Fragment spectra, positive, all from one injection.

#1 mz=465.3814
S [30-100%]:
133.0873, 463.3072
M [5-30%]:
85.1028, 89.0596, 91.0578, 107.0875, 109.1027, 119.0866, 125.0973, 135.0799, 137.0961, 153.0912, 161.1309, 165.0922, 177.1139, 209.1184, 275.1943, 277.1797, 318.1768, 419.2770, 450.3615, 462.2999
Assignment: By mass alone: 109.1027 C8H13+, 107.0875 C8H11+, 89.0596 C4H9O2+, 85.1028 C6H13+. Commonly read as 89.0596 (polyethylene glycol unit), though other structures fit. Retention time: 7.9 min.

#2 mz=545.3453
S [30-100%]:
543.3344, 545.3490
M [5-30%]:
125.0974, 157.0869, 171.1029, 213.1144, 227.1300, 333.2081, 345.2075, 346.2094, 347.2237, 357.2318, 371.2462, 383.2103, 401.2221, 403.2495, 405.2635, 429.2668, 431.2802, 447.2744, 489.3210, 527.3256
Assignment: Unassigned. Retention time: 7.4 min.

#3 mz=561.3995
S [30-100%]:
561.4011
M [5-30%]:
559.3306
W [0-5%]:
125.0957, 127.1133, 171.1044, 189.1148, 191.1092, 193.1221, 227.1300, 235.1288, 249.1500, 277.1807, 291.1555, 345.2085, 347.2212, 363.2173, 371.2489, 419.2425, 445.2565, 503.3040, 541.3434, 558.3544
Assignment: Unassigned. Retention time: 7.5 min.

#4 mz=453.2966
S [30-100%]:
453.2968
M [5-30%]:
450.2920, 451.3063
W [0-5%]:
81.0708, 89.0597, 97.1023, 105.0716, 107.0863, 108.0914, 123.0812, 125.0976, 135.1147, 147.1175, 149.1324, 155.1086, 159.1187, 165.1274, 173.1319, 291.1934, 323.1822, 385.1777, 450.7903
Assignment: By mass alone: 97.1023 C7H13+, 89.0597 C4H9O2+. Retention time: 7.7 min.

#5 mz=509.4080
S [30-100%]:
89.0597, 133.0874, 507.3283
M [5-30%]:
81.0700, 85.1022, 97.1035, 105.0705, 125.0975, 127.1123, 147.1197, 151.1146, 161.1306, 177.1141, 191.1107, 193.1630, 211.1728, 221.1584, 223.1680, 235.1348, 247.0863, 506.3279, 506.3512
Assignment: By mass alone: 151.1146 C10H15O+, 97.1035 C7H13+, 89.0597 C4H9O2+, 85.1022 C6H13+. Commonly read as 89.0597 (polyethylene glycol unit), though other structures fit. Retention time: 7.9 min.

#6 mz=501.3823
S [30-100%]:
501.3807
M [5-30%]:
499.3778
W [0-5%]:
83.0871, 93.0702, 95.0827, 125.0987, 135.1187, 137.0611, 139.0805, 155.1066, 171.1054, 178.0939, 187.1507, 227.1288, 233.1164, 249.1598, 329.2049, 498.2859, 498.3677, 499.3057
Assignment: By mass alone: 135.1187 C10H15+, 125.0987 C8H13O+. Retention time: 8.1 min.

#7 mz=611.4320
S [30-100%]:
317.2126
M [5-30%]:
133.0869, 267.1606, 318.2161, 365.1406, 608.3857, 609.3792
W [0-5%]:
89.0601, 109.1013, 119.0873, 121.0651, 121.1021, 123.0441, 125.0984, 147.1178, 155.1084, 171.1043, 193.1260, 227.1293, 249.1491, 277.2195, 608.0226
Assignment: Tentative composition C36H60NaO6+. This scan alone may not settle the call. Retention time: 7.4 min.
Fragment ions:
125.0984 C8H13O+
147.1178 C11H15+
171.1043 C9H15O3+
277.2195 C18H29O2+

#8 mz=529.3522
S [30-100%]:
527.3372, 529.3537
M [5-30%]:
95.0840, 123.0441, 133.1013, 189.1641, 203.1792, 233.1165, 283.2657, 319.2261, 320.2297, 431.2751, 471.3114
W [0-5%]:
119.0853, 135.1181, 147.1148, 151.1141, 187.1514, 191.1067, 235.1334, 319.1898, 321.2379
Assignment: Tentative composition C30H50NaO6+. This scan alone may not settle the call. Retention time: 8.6 min.
Fragment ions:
135.1181 C10H15+
151.1141 C10H15O+
187.1514 C14H19+
283.2657 C18H35O2+
431.2751 C24H40NaO5+
529.3537 precursor

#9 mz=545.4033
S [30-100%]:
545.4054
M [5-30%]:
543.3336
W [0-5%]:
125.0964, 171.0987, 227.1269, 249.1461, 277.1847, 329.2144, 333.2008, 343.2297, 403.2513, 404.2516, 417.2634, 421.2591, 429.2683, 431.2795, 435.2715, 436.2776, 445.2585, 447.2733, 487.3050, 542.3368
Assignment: Unassigned. Retention time: 8.1 min.

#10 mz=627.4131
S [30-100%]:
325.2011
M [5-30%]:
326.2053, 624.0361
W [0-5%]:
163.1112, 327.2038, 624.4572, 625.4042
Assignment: Tentative composition C32H60NaO10+. Retention time: 8.0 min.

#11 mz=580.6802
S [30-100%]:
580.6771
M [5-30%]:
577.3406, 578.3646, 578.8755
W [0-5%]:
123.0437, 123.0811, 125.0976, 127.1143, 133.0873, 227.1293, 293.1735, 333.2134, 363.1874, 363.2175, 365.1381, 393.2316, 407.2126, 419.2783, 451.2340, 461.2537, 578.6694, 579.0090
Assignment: By mass alone: 127.1143 C8H15O+. Retention time: 7.4 min.

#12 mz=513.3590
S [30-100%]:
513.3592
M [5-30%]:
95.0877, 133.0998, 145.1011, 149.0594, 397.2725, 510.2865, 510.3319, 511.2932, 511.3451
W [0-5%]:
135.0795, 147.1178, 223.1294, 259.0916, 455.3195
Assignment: Tentative composition C30H50NaO5+. This ion alone may not settle the call. Retention time: 8.4 min.

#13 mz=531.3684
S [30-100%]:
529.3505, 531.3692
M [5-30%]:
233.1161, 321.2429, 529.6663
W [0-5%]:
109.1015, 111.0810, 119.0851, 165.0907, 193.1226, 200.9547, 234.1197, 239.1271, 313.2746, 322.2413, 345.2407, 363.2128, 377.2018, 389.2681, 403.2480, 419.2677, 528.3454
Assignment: Tentative composition C30H52NaO6+. This scan alone may not settle the call. Retention time: 8.8 min.

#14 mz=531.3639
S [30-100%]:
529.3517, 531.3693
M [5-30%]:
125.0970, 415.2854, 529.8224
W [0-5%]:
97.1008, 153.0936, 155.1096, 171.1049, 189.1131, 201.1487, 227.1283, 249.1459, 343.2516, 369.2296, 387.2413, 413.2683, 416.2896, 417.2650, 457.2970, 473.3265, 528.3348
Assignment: Tentative formulas, best first: C27H51N2O8+ 0.21. Retention time: 7.6 min.

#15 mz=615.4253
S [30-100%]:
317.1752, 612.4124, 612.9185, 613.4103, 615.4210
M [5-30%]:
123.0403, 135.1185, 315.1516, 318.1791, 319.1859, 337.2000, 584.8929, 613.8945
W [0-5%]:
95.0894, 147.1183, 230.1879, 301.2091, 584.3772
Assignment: Tentative composition C35H60NaO7+. Retention time: 8.9 min.

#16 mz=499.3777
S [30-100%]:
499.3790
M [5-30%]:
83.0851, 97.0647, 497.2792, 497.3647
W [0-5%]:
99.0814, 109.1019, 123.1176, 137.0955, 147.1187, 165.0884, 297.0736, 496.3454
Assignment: Tentative composition C30H52NaO4+. This scan alone may not settle the call. Retention time: 8.3 min.

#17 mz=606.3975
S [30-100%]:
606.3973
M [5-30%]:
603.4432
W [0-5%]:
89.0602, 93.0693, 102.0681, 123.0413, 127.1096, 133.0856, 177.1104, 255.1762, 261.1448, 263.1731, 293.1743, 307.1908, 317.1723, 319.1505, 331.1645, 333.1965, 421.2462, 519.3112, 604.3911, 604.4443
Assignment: By mass alone: 89.0602 C4H9O2+. Retention time: 8.9 min.

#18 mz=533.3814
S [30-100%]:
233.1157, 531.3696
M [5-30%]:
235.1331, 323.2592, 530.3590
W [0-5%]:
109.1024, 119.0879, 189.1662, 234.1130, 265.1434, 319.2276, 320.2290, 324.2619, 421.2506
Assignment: Tentative composition C30H54NaO6+. Retention time: 8.6 min.

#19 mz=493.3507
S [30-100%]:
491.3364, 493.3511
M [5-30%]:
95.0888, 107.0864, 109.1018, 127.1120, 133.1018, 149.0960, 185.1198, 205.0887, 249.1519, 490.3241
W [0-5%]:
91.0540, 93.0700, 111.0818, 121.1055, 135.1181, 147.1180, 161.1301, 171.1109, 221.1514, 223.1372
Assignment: Tentative formulas, best first: C24H49N2O8+ 0.12. Retention time: 8.4 min.

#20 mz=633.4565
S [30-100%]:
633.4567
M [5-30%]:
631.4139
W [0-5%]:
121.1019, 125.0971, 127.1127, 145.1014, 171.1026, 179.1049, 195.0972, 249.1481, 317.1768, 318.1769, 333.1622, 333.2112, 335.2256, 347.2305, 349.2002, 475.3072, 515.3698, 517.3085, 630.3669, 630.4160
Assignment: No confident match or formula. Retention time: 8.1 min.

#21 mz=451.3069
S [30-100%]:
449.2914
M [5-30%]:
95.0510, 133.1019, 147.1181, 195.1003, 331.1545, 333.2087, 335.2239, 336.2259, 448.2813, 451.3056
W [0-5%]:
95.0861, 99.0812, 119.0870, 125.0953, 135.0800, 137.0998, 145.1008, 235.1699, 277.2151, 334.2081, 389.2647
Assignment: Tentative composition C26H43O6+. Retention time: 7.3 min.

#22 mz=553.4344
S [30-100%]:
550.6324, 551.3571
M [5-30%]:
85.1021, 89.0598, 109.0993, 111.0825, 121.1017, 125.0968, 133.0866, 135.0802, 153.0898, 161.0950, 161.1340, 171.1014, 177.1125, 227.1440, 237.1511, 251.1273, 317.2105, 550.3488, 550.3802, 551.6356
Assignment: By mass alone: 89.0598 C4H9O2+, 85.1021 C6H13+. Commonly read as 89.0598 (polyethylene glycol unit), though other structures fit. Retention time: 7.9 min.

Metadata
Organism: Homo sapiens
Acquired on: maXis
Preparation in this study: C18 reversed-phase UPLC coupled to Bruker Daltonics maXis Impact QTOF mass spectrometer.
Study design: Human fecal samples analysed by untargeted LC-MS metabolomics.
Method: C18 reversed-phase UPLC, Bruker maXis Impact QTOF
Material: feces
Study: ONR - Human- QTOF
